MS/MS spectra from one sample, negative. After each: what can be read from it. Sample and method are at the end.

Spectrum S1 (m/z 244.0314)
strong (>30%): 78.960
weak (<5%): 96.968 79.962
Composition C6H12O8P-; not identified further. What was isolated is the M+1 isotope of that ion. Elutes at 429 s.

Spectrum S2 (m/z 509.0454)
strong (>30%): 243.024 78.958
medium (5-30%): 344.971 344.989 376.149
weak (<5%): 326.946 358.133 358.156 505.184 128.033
Candidate ion formulas, none certain: C16H18N2O15P-, score 0.09. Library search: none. Elutes at 429 s.

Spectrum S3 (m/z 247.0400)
strong (>30%): 74.026 [C2H4NO2-] 139.054
medium (5-30%): 41.998 [CNO-] 128.034 [C5H6NO3-] 125.072 [C6H9N2O-] 110.049 [C5H6N2O-•] 141.072 118.053 56.048 82.031
Ion formula probably C8H11N2O5S-. Elutes at 429 s.

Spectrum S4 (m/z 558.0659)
strong (>30%): 429.214 346.052 558.064 [C15H22N5O14P2- (precursor)]
medium (5-30%): 201.099 [C7H13N4O3-] 146.046 128.033 296.041 175.018 78.959 [O3P-] 411.198
Composition C15H22N5O14P2-; not identified further. Class: Purine nucleotides. The spectrum may be mixed. Elutes at 430 s.

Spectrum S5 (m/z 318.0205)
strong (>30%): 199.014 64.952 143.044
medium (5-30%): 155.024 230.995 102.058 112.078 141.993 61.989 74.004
Composition C8H13N3NaO5S2-; not identified further. Another ion of the same compound would help confirm this. Elutes at 430 s.

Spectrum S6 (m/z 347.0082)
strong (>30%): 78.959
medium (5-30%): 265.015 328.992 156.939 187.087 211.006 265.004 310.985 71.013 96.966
Low-mass fragments fit 71.013 C3H3O2-. Formula: undetermined. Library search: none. Elutes at 431 s.

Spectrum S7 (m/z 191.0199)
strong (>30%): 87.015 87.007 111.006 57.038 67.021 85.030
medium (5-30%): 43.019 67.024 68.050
Low-mass fragments fit 85.030 C4H5O2-, 43.019 C2H3O-. Formula: undetermined. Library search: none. Elutes at 431 s.

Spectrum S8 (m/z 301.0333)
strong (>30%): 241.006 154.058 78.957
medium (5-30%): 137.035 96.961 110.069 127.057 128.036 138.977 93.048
Ion formula probably C9H14ClO9-. Another ion of the same compound would help confirm this. Some main peaks are unassigned, so the spectrum may be mixed. The spectrum may be mixed. Elutes at 433 s.

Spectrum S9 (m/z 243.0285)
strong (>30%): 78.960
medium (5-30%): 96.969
Composition C6H12O8P-; not identified further. A better scan would help confirm this. Elutes at 434 s.

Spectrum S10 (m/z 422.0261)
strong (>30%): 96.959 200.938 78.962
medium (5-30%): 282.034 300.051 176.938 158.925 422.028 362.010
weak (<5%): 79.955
Likely inorganic or metal-containing ion. A better scan would help confirm this. Elutes at 434 s.

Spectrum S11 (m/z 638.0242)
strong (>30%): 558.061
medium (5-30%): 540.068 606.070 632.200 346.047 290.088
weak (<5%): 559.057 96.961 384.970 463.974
Ion formula probably C15H22N5O17P2S-. A better scan would help confirm this. Elutes at 435 s.

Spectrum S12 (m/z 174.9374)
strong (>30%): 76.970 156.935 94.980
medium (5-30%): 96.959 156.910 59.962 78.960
Likely inorganic or metal-containing ion. Elutes at 435 s.

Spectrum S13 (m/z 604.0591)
strong (>30%): 402.996
medium (5-30%): 604.062 [C17H24N3O17P2- (precursor)] 384.980 158.925 305.022 111.022 [C2H8O3P-]
weak (<5%): 404.001 380.017 272.961 323.028
Likely CC(=O)NC1C(=O)C(O)C(CO)OC1OP(=O)(O)OP(=O)(O)OCC1OC(n2ccc(=O)[nH]c2=O)C(O)C1O (C17H25N3O17P2, [M-H]-). Elutes at 435 s.
Candidates for C17H25N3O17P2 [M-H]-, with the chance of each: CC(=O)NC1C(=O)C(O)C(CO)OC1OP(=O)(O)OP(=O)(O)OCC1OC(n2ccc(=O)[nH]c2=O)C(O)C1O (76%); not listed (24%)

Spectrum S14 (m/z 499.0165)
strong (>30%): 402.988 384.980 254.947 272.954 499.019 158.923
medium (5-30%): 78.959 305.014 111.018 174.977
Likely inorganic or metal-containing ion. Elutes at 436 s.

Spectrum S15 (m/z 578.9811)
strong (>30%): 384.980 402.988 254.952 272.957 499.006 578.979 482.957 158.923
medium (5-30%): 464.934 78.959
Likely inorganic or metal-containing ion. Elutes at 436 s.

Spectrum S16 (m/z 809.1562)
strong (>30%): 809.152 [C25H39N4O22P2- (precursor)]
medium (5-30%): 606.074 [C17H26N3O17P2-]
weak (<5%): 402.991 526.101 404.988 384.983 485.121 404.002 503.133
Ion formula probably C25H39N4O22P2-. Elutes at 437 s.
Candidates for C25H40N4O22P2 [M-H]-, with the chance of each: CC(=O)NC1C(OC2C(O)C(CO)OC(OP(=O)(O)OP(=O)(O)OCC3OC(n4ccc(=O)[nH]c4=O)C(O)C3O)C2NC(C)=O)OC(CO)C(O)C1O (24%); CC(=O)NC1C(OC2C(CO)OC(OP(=O)(O)OP(=O)(O)OCC3OC(n4ccc(=O)[nH]c4=O)C(O)C3O)C(NC(C)=O)C2O)OC(CO)C(O)C1O (18%); not listed (58%)

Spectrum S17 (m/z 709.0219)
strong (>30%): 709.020 [C18H24N4O20P3- (precursor)] 384.986
medium (5-30%): 403.000
weak (<5%): 628.063 629.053 [C18H23N4O17P2- loss of HPO3] 464.949 272.952 614.057 613.065 611.031
Ion C18H24N4O20P3-, likely [M-H]- of C18H25N4O20P3; structure open. Elutes at 438 s.
Candidates for C18H25N4O20P3 [M-H]-, with the chance of each: O=c1ccn(C2OC(COP(=O)(O)OP(=O)(O)OP(=O)(O)OCC3OC(n4ccc(=O)[nH]c4=O)C(O)C3O)C(O)C2O)c(=O)[nH]1 (28%); O=c1ccn(C2OC(COP(=O)(O)OC3C(COP(=O)(O)O)OC(n4ccc(=O)[nH]c4=O)C3O)C(OP(=O)(O)O)C2O)c(=O)[nH]1 (15%); O=c1ccn(C2OC(COP(=O)(OCC3OC(n4ccc(=O)[nH]c4=O)C(O)C3O)OP(=O)(O)OP(=O)(O)O)C(O)C2O)c(=O)[nH]1 (10%); O=c1ccn(C2OC(COP(=O)(O)OC3C(CO)OC(n4ccc(=O)[nH]c4=O)C3OP(=O)(O)OP(=O)(O)O)C(O)C2O)c(=O)[nH]1 (6%); O=c1ccn(C2OC(COP(=O)(O)OP(=O)(O)OC3C(COP(=O)(O)O)OC(n4ccc(=O)[nH]c4=O)C3O)C(O)C2O)c(=O)[nH]1 (in silico) (4%); not listed (37%)

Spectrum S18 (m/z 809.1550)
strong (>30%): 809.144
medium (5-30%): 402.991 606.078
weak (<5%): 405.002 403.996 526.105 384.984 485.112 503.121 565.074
Ion formula probably C25H39N4O22P2-. Elutes at 438 s.
Candidates for C25H40N4O22P2 [M-H]-, with the chance of each: CC(=O)NC1C(OC2C(O)C(CO)OC(OP(=O)(O)OP(=O)(O)OCC3OC(n4ccc(=O)[nH]c4=O)C(O)C3O)C2NC(C)=O)OC(CO)C(O)C1O (24%); CC(=O)NC1C(OC2C(CO)OC(OP(=O)(O)OP(=O)(O)OCC3OC(n4ccc(=O)[nH]c4=O)C(O)C3O)C(NC(C)=O)C2O)OC(CO)C(O)C1O (18%); not listed (58%)

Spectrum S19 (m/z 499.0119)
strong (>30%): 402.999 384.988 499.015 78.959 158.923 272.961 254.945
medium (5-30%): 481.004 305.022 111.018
Likely inorganic or metal-containing ion. Elutes at 440 s.

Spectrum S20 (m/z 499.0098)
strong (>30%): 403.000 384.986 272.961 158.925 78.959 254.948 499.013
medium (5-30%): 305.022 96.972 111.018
Likely inorganic or metal-containing ion. Elutes at 442 s.

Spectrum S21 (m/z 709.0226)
strong (>30%): 709.016 [C18H24N4O20P3- (precursor)] 384.978
medium (5-30%): 402.986
weak (<5%): 629.053 [C18H23N4O17P2- loss of HPO3] 464.958 272.957 614.067 158.920 385.985 611.034
Ion C18H24N4O20P3-, likely [M-H]- of C18H25N4O20P3; structure open. Elutes at 442 s.
Candidates for C18H25N4O20P3 [M-H]-, with the chance of each: O=c1ccn(C2OC(COP(=O)(O)OP(=O)(O)OP(=O)(O)OCC3OC(n4ccc(=O)[nH]c4=O)C(O)C3O)C(O)C2O)c(=O)[nH]1 (28%); O=c1ccn(C2OC(COP(=O)(O)OC3C(COP(=O)(O)O)OC(n4ccc(=O)[nH]c4=O)C3O)C(OP(=O)(O)O)C2O)c(=O)[nH]1 (15%); O=c1ccn(C2OC(COP(=O)(OCC3OC(n4ccc(=O)[nH]c4=O)C(O)C3O)OP(=O)(O)OP(=O)(O)O)C(O)C2O)c(=O)[nH]1 (10%); O=c1ccn(C2OC(COP(=O)(O)OC3C(CO)OC(n4ccc(=O)[nH]c4=O)C3OP(=O)(O)OP(=O)(O)O)C(O)C2O)c(=O)[nH]1 (6%); O=c1ccn(C2OC(COP(=O)(O)OP(=O)(O)OC3C(COP(=O)(O)O)OC(n4ccc(=O)[nH]c4=O)C3O)C(O)C2O)c(=O)[nH]1 (in silico) (4%); not listed (37%)

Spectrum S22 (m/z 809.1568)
strong (>30%): 809.152 [C25H39N4O22P2- (precursor)]
medium (5-30%): 402.994 606.074 [C17H26N3O17P2-]
weak (<5%): 404.994 403.999 526.105 384.978 485.112
Ion formula probably C25H39N4O22P2-. Elutes at 442 s.
Candidates for C25H40N4O22P2 [M-H]-, with the chance of each: CC(=O)NC1C(OC2C(O)C(CO)OC(OP(=O)(O)OP(=O)(O)OCC3OC(n4ccc(=O)[nH]c4=O)C(O)C3O)C2NC(C)=O)OC(CO)C(O)C1O (24%); CC(=O)NC1C(OC2C(CO)OC(OP(=O)(O)OP(=O)(O)OCC3OC(n4ccc(=O)[nH]c4=O)C(O)C3O)C(NC(C)=O)C2O)OC(CO)C(O)C1O (18%); not listed (58%)

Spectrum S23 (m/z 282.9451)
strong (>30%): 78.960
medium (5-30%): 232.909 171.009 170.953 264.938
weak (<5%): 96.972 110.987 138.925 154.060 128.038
Likely inorganic or metal-containing ion. Elutes at 444 s.

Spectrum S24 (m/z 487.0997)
strong (>30%): 304.036 78.958 [O3P-] 243.026 428.027 [C11H16N3O11P2- loss of C3H9N] 336.049
medium (5-30%): 96.968 328.175 192.993 383.994 110.031
[M-H]- of C14H26N4O11P2; best candidate, uncertain: Citicoline, C[N+](C)(C)CCOP(=O)(O)OP(=O)([O-])OCC1OC(n2ccc(N)nc2=O)C(O)C1O. Elutes at 444 s.
Candidates for C14H26N4O11P2 [M-H]-, with the chance of each: Citicoline, C[N+](C)(C)CCOP(=O)(O)OP(=O)([O-])OCC1OC(n2ccc(N)nc2=O)C(O)C1O (55%); not listed (45%)

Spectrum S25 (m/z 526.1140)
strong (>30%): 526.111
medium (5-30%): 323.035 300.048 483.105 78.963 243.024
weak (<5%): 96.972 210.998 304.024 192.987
Mass differences fit HNCO to 483.105, C8H13NO5 to 323.035. Formula: undetermined. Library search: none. Elutes at 445 s.

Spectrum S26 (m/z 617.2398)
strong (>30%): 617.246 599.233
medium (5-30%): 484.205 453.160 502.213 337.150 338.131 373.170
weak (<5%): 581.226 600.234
Candidate ion formulas, none certain: C36H33N4O6-, score 0.19. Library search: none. Elutes at 445 s.

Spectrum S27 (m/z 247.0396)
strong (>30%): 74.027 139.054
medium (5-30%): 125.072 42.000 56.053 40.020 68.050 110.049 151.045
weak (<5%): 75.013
Composition C8H11N2O5S-; not identified further. A better scan would help confirm this. Some main peaks are unassigned, so the spectrum may be mixed. Elutes at 445 s.

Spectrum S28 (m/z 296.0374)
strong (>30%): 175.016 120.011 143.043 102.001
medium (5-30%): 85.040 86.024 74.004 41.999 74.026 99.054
Low-mass fragments fit 86.024 C3H4NO2-, 85.040 C3H5N2O-, 74.026 C2H4NO2-. Formula: undetermined. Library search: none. Elutes at 445 s.

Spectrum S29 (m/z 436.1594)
strong (>30%): 215.066 [C8H11N2O5-] 171.076 436.159 [C16H26N3O11- (precursor)] 307.114 [C11H19N2O8-] 119.034 [C4H7O4-] 86.025 [C3H4NO2-]
medium (5-30%): 100.040 [C4H6NO2-] 197.066 [C6H13O7-] 153.067 [C7H9N2O2-] 160.059
Ion C16H26N3O11-, likely [M-H]- of C16H27N3O11; structure open. A better scan would help confirm this. Elutes at 446 s.

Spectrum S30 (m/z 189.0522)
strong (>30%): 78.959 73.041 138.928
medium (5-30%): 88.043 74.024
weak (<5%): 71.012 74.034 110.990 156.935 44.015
Composition C6H9N2O5-; not identified further. Some main peaks are unassigned, so the spectrum may be mixed. Elutes at 446 s.

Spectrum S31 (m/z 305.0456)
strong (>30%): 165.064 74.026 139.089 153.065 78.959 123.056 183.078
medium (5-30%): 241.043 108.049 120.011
Ion formula probably C10H13N2O7S-. Elutes at 446 s.

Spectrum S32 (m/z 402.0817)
strong (>30%): 290.087 [C11H16NO8-] 87.011 110.985 [CH4O4P-] 78.958 [O3P-]
medium (5-30%): 126.053 142.055 158.923 96.966 111.016 138.057 [C7H8NO2-]
Ion formula probably C12H21NO12P-. Elutes at 446 s.

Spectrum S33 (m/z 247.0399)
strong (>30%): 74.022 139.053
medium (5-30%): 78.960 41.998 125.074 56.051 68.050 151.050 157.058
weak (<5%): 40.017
Ion formula probably C8H11N2O5S-. This spectrum alone may not be enough to confirm it. Some main peaks are unassigned, so the spectrum may be mixed. Elutes at 447 s.

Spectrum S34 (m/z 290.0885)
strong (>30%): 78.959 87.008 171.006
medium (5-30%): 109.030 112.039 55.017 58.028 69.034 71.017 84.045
Ion formula probably C11H16NO8-. Some main peaks are unassigned, so the spectrum may be mixed. Elutes at 447 s.

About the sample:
Organism: Homo sapiens
MS platform: ABI Sciex 6600 TripleTOF
Strain: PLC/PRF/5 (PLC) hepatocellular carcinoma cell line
Material: Cultured cells
Genotype: wild type
Sample: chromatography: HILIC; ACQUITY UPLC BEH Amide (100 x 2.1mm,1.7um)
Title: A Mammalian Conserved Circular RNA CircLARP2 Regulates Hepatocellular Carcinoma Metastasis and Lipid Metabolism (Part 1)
